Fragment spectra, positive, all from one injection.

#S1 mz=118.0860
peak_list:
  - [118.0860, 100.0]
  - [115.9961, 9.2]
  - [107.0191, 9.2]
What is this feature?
Tentative composition C5H12NO2+. This scan alone may not settle the call. RT 7.4 min.

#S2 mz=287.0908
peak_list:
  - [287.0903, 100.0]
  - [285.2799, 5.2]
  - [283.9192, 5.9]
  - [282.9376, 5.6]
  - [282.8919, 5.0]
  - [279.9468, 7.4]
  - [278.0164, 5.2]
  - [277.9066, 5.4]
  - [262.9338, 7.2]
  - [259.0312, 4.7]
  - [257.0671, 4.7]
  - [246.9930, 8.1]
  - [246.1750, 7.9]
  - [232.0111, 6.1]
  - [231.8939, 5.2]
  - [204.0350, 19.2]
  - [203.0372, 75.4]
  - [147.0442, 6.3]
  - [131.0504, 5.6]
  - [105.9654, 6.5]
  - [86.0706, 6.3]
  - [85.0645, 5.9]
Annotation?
C16H15O5+; most likely C16H14O5 as [M+H]+. No structure assigned. RT 5.0 min.

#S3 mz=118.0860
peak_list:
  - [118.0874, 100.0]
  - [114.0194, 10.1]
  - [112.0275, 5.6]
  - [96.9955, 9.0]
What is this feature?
Ion formula C5H12NO2+; adduct and structure open. RT 5.4 min.

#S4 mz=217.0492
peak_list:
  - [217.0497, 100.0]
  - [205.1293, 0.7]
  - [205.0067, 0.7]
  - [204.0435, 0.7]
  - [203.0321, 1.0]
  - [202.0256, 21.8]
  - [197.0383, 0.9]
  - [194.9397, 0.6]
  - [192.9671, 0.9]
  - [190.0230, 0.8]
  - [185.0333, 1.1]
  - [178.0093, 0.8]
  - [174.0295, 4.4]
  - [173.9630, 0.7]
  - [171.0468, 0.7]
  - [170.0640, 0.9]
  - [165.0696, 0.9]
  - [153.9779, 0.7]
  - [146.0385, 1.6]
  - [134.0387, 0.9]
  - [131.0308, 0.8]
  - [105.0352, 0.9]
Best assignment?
C12H9O4+; most likely C12H8O4 as [M+H]+. No structure assigned. This scan alone may not settle the call. Estimated probability 0.75. RT 4.3 min.
Structure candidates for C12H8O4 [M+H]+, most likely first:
- 4-methoxyfuro[3,2-g]chromen-5-one, COc1c2ccoc2cc2occc(=O)c12: 0.09
- 4-methoxyfuro[2,3-f]chromen-7-one, COc1cc2oc(=O)ccc2c2occc12: 0.07
- Isobergaptene, COc1cc2occc2c2oc(=O)ccc12: 0.07
- Bergapten, COc1c2ccoc2cc2oc(=O)ccc12: 0.05
- 4-methoxyfuro[2,3-g]isochromen-5-one, COc1c2ccoc2cc2ccoc(=O)c12: 0.03
- not listed: 0.69
Peak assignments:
- m/z 217.0497 C12H9O4+ precursor
- m/z 203.0321 C11H7O4+ loss of CH2

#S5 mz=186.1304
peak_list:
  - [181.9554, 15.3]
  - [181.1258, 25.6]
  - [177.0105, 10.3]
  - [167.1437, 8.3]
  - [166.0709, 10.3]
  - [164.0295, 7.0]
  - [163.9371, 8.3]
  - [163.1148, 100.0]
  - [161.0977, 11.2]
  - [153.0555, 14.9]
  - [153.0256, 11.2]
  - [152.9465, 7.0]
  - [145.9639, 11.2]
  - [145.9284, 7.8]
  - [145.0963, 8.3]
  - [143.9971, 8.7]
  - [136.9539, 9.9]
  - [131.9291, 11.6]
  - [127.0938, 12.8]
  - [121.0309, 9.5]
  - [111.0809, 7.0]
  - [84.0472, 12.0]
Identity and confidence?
Unassigned. RT 4.0 min.

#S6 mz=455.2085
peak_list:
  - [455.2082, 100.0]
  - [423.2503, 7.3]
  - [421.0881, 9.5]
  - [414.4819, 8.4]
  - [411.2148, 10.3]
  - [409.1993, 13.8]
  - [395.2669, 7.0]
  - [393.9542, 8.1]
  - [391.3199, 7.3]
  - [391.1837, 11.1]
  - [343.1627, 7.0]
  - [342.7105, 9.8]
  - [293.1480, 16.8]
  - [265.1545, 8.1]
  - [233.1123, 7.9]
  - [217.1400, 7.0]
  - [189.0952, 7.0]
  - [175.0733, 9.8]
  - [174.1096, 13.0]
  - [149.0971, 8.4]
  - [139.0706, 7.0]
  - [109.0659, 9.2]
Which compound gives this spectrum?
Tentative composition C26H31O7+. This scan alone may not settle the call. RT 3.8 min.

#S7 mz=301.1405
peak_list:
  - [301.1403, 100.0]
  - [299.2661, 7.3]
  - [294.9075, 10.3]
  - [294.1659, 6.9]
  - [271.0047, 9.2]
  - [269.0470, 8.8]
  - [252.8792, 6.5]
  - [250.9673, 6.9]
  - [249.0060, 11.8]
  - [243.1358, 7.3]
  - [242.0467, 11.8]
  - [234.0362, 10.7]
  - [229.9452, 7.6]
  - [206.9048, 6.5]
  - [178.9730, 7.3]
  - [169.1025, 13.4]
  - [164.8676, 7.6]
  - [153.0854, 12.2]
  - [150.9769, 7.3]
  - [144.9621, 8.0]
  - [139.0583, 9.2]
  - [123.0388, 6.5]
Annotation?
Tentative composition C16H22NaO4+. This scan alone may not settle the call. RT 7.9 min.

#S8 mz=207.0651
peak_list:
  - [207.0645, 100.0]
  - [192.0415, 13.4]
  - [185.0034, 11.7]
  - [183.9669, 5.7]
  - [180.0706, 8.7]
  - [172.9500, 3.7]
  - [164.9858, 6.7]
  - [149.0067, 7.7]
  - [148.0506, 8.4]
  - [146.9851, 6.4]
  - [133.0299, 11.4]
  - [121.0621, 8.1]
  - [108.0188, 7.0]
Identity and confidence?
C11H11O4+; most likely C11H10O4 as [M+H]+. No structure assigned. RT 4.2 min.

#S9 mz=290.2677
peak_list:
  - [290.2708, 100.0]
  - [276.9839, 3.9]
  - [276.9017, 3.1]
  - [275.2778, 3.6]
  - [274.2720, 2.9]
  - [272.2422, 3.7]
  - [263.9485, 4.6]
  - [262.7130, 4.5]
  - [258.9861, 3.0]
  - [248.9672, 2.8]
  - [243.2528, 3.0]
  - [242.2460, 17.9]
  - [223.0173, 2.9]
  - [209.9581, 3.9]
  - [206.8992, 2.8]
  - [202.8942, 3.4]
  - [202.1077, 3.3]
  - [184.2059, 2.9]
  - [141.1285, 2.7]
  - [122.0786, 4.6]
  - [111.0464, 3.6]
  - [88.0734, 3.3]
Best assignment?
Tentative composition C16H36NO3+. This scan alone may not settle the call. RT 5.5 min.

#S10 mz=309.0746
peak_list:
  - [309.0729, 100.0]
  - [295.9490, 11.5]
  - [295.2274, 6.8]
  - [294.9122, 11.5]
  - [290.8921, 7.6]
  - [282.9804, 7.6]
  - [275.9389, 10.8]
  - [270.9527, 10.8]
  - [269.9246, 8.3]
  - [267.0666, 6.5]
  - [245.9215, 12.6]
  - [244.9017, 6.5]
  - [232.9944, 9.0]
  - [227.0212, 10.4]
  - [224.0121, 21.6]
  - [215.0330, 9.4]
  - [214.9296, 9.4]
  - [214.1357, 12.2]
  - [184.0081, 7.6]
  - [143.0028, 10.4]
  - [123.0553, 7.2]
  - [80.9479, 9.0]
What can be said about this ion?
Tentative composition C16H14NaO5+. This scan alone may not settle the call. RT 4.7 min.

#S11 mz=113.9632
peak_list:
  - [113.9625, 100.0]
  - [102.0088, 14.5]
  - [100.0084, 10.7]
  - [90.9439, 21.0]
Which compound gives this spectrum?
Probably not a sample metabolite as such: iron adduct ion, FeC2H4NO+. This scan alone may not settle the call. Estimated probability 0.94. RT 4.8 min.

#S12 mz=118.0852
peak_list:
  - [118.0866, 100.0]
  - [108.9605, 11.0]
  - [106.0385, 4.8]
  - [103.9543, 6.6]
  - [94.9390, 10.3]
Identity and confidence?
Tentative composition C5H12NO2+. This scan alone may not settle the call. RT 3.8 min.

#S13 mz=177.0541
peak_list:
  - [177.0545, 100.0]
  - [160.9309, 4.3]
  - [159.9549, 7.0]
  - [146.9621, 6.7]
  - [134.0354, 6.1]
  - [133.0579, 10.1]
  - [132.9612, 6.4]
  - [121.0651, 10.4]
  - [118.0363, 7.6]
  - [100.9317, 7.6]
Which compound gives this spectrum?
Likely herniarin, COc1ccc2ccc(=O)oc2c1 or a close isomer (C10H8O3, [M+H]+). RT 3.4 min.

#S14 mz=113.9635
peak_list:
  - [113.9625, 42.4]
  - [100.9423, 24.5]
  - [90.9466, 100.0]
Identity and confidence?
Likely inorganic or metal-containing ion. This scan alone may not settle the call. Estimated probability 0.77. RT 3.7 min.

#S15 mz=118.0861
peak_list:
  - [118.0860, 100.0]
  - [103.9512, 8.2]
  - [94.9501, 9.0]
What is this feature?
Ion formula C5H12NO2+; adduct and structure open. This scan alone may not settle the call. RT 7.0 min.

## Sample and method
Source: Citrus medica
MS platform: maXis 4G
Study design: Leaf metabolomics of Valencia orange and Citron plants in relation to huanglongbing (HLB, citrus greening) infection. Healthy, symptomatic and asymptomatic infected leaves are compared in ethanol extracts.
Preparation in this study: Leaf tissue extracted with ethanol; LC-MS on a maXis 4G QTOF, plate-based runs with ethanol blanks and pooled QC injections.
Strain: Citron
Extract: ethanol
Material: leaf
Dataset: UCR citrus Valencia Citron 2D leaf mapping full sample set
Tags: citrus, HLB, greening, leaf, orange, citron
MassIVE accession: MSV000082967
